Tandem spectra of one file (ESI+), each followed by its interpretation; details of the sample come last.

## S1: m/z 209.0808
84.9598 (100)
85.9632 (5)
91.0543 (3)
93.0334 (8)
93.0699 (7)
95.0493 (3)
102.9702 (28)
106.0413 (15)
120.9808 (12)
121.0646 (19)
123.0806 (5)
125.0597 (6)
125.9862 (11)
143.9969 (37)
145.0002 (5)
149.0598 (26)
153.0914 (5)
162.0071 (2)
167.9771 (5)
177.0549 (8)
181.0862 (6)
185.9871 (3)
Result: Ion formula C11H13O4+; adduct and structure open. This scan alone may not settle the call. Much of the strong signal is not assigned to this ion. It comes off at 4.0 min.

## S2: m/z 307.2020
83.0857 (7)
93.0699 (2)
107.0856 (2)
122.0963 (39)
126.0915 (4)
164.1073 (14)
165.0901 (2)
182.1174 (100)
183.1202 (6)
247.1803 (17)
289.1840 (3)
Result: Best ion formula, uncertain: C17H27N2O3+. Confidence 0.51. It comes off at 4.1 min.
Annotated peaks: 83.0857 C6H11+; 122.0963 C8H12N+ (C9H15NO3 lost); 164.1073 C10H14NO+ (C7H13NO2 lost); 182.1174 C10H16NO2+ (C7H11NO lost); 247.1803 C15H23N2O+ (C2H4O2 lost)

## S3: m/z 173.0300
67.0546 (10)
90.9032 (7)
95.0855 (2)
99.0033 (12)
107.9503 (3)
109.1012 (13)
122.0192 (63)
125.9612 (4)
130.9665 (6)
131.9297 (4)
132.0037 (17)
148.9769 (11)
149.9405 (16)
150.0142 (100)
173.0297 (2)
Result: No formula scored well. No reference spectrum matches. It comes off at 4.4 min.

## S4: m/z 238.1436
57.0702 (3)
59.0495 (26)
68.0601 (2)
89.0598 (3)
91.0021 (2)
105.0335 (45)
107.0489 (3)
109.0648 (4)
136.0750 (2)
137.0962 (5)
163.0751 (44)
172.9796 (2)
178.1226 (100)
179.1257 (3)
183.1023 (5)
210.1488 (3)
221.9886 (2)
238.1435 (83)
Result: Likely formula C13H19NO3 ([M+H]+, ion C13H20NO3+). Likely class: Benzene and substituted derivatives. Confidence 0.71. It comes off at 4.7 min.
Annotated peaks: 59.0495 C3H7O+ (C10H13NO2 lost); 105.0335 C7H5O+ (C6H15NO2 lost); 137.0962 C9H13O+ (C4H7NO2 lost); 163.0751 C10H11O2+ (C3H9NO lost); 178.1226 C11H16NO+ (C2H4O2 lost); 183.1023 C10H15O3+ (C3H5N lost); 238.1435 C13H20NO3+ precursor

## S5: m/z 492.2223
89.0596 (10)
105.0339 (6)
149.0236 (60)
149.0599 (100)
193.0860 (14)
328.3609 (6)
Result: Likely formula C25H30O9 ([M+NH4]+, ion C25H34NO9+). This scan alone may not settle the call. Confidence 0.72. It comes off at 4.9 min.
Candidates for C25H30O9 [M+NH4]+, with the chance of each: O=C(OCCOCCOCCOCCOCCOC(=O)c1ccccc1)C(=O)c1ccccc1, p=18%; not listed, p=82%
Annotated peaks: 89.0596 C4H9O2+; 105.0339 C7H5O+; 149.0236 C8H5O3+; 149.0599 C9H9O2+; 193.0860 C11H13O3+

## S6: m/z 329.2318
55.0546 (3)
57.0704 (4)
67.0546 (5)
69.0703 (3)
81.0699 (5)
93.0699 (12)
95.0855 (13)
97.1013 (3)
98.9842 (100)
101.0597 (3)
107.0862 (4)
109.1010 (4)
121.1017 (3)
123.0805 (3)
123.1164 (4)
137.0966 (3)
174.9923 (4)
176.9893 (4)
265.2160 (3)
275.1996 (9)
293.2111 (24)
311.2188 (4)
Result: Best ion formula, uncertain: C18H33O5+. Much of the strong signal is not assigned to this ion. It comes off at 5.2 min.

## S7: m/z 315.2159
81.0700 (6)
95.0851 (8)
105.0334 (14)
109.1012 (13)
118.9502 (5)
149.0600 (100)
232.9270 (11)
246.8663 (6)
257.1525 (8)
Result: Likely formula C17H30O5 ([M+H]+, ion C17H31O5+). This scan alone may not settle the call. Confidence 0.76. It comes off at 5.3 min.
Annotated peaks: 81.0700 C6H9+; 95.0851 C7H11+; 105.0334 C7H5O+; 109.1012 C8H13+; 149.0600 C9H9O2+ (C8H22O3 lost)

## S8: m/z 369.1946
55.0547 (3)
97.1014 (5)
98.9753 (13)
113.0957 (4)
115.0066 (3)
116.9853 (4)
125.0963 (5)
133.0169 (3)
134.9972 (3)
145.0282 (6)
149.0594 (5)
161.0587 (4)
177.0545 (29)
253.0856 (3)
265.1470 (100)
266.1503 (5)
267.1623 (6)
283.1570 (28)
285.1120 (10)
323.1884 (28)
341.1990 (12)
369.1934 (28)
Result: Best ion formula, uncertain: C16H32O7P+. What was isolated is the M+2 isotope of that ion. It comes off at 5.5 min.

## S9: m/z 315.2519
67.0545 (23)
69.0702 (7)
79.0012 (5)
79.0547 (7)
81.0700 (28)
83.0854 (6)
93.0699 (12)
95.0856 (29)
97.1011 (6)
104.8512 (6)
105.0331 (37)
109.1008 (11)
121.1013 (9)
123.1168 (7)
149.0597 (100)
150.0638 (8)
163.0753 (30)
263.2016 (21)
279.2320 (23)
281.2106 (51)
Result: Best ion formula, uncertain: C18H35O4+. Confidence 0.83. It comes off at 5.6 min.
Annotated peaks: 67.0545 C5H7+; 69.0702 C5H9+; 79.0547 C6H7+; 81.0700 C6H9+; 83.0854 C6H11+; 93.0699 C7H9+; 95.0856 C7H11+; 97.1011 C7H13+; 105.0331 C7H5O+; 109.1008 C8H13+; 121.1013 C9H13+ (C9H22O4 lost); 123.1168 C9H15+ (C9H20O4 lost); 263.2016 C17H27O2+ (CH8O2 lost); 279.2320 C18H31O2+ (2 H2O lost); 281.2106 C17H29O3+ (CH6O lost)

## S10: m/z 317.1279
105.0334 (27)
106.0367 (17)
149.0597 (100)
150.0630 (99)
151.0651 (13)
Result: Formula candidates: C12H21N4O4S+ 0.14. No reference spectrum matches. It comes off at 5.7 min.

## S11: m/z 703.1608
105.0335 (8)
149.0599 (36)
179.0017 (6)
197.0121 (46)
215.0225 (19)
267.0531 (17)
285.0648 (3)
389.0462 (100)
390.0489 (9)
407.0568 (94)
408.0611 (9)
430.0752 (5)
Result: Formula candidates: C28H35N2O17S+ 0.10. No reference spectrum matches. It comes off at 5.8 min.

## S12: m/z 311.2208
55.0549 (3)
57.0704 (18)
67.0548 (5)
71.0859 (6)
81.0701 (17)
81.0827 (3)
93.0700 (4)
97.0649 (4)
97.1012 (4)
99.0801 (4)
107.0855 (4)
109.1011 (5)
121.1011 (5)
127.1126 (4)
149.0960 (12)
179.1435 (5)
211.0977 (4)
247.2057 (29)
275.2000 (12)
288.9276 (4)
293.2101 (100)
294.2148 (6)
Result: Ion formula C18H31O4+; adduct and structure open. This scan alone may not settle the call. Confidence 0.94. It comes off at 5.9 min.
Annotated peaks: 57.0704 C4H9+; 67.0548 C5H7+; 71.0859 C5H11+; 81.0701 C6H9+; 93.0700 C7H9+; 97.1012 C7H13+; 109.1011 C8H13+; 121.1011 C9H13+ (C9H18O4 lost); 127.1126 C8H15O+ (C10H16O3 lost); 149.0960 C10H13O+ (C8H18O3 lost); 179.1435 C12H19O+ (C6H12O3 lost); 247.2057 C17H27O+ (CH2O2 + H2O lost); 275.2000 C18H27O2+ (2 H2O lost); 293.2101 C18H29O3+ (H2O lost)

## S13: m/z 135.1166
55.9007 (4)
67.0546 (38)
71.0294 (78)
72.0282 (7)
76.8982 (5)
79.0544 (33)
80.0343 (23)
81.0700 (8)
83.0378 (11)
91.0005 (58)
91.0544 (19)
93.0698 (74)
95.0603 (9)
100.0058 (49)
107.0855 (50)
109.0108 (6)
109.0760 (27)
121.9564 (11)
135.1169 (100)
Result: Ion formula C10H15+; adduct and structure open. May be an in-source fragment. It comes off at 6.1 min.

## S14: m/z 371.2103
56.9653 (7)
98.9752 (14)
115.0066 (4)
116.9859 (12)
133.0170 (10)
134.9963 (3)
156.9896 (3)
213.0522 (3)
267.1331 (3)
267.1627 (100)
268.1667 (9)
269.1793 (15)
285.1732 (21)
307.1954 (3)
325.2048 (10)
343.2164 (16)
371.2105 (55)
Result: Precursor loses CO to 343.2164. Formula candidates: C17H31N4O3S+ 0.64. The first would be C17H30N4O3S as [M+H]+. Under C17H31N4O3S+: peaks explained: 343.2164 C16H31N4O2S+, 325.2048 C16H29N4OS+, 285.1732 C13H25N4OS+, 269.1793 C13H25N4S+, 267.1627 C13H23N4S+. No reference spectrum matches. It comes off at 6.2 min.

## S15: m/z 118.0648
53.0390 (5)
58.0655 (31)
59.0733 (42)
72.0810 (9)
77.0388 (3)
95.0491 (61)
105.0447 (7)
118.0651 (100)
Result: Ion formula C8H8N+; adduct and structure open. It comes off at 6.2 min.

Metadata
Organism or sample type: Homo sapiens
Acquired on: Q Exactive
Dose: 1 mg feces
Method: C18 RP-UHPLC Q Exactive positive
Material: feces
Dilution factor: DF10
Data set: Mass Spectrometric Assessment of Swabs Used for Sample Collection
